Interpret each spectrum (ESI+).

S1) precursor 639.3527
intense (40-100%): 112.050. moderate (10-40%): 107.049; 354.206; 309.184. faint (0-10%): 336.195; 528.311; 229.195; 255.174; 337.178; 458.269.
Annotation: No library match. Tentative formulas, best first: C38H47N4O5+ (100% of fragment height). Low-mass fragments fit 112.050 C4H6N3O+, 107.049 C7H7O+. Retention time: 6.3 min.

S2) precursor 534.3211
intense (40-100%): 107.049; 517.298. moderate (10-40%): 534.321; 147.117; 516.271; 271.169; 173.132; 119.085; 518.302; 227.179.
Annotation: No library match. No confident formula. Low-mass fragments fit 173.132 C13H17+, 147.117 C11H15+, 119.085 C9H11+, 107.049 C7H7O+. Retention time: 6.3 min.

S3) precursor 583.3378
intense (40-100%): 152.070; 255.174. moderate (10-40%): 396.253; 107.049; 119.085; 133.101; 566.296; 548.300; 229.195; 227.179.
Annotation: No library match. Tentative formulas, best first: C33H47N2O7+ (92% of fragment height). Precursor loses H2O + NH3 to 548.300. Low-mass fragments fit 152.070 C8H10NO2+, 133.101 C10H13+, 119.085 C9H11+, 107.049 C7H7O+. Retention time: 6.3 min.

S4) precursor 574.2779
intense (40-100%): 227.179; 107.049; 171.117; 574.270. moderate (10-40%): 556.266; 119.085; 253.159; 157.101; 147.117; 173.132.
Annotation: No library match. Tentative formulas, best first: C32H41NNaO7+ (100% of fragment height). Precursor loses H2O to 556.266. Low-mass fragments fit 173.132 C13H17+, 171.117 C13H15+, 157.101 C12H13+, 147.117 C11H15+, 119.085 C9H11+, 107.049 C7H7O+. Retention time: 6.3 min.

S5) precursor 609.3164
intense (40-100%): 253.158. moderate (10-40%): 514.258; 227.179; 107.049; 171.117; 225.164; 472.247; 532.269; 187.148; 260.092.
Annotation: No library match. Tentative formulas, best first: C34H45N2O8+ (97% of fragment height). Low-mass fragments fit 171.117 C13H15+, 107.049 C7H7O+. Retention time: 6.4 min.

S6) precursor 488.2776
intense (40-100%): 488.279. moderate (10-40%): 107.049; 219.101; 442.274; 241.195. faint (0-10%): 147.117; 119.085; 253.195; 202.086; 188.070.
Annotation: C31H38NO4+; most likely C31H37NO4 as [M+H]+. No structure assigned. Retention time: 6.4 min.
Assigned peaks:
488.279 C31H38NO4+ (precursor)
442.274 C30H36NO2+ (CH2O2 lost)
253.195 C19H25+
241.195 C18H25+
219.101 C13H15O3+
202.086 C12H12NO2+
188.070 C11H10NO2+
147.117 C11H15+
119.085 C9H11+
107.049 C7H7O+

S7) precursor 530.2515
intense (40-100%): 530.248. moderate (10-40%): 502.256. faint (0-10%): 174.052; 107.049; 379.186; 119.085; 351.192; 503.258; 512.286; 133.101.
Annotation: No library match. Tentative formulas, best first: C25H41NO9P+ (87% of fragment height). Precursor loses CO to 502.256. Low-mass fragments fit 133.101 C10H13+, 119.085 C9H11+, 107.049 C7H7O+. Retention time: 6.4 min.

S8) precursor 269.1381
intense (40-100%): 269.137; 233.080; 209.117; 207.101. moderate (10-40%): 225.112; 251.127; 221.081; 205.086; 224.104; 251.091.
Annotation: C14H21O5+; most likely C14H20O5 as [M+H]+. No structure assigned. Retention time: 6.4 min.
Chance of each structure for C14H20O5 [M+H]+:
COc1cc(C(C)=CC(C)(O)C(C)O)oc(=O)c1C: 10%
Chenopodolan A, COC1=C(C)OC2OC(C)=CC(C(C)(O)C(C)O)=C12: 5%
none of these: 85%
Assigned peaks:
269.137 C14H21O5+ (precursor)
251.127 C14H19O4+ (H2O lost)
225.112 C12H17O4+ (C2H4O lost)
224.104 C12H16O4+•
221.081 C12H13O4+ (C2H8O lost)
209.117 C12H17O3+ (C2H4O2 lost)
207.101 C12H15O3+ (C2H6O2 lost)
205.086 C12H13O3+ (C2H8O2 lost)

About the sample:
Organism: Alternaria
Mass spectrometer: Q Exactive
Study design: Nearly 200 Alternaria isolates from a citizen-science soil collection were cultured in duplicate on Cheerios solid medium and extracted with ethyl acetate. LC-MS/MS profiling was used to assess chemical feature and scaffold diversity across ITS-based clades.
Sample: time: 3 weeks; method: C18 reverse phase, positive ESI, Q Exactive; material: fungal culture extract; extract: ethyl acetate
Title: Chemical and Genetic Fungal Diversity
Keywords: LCMS, ALTERNARIA
MassIVE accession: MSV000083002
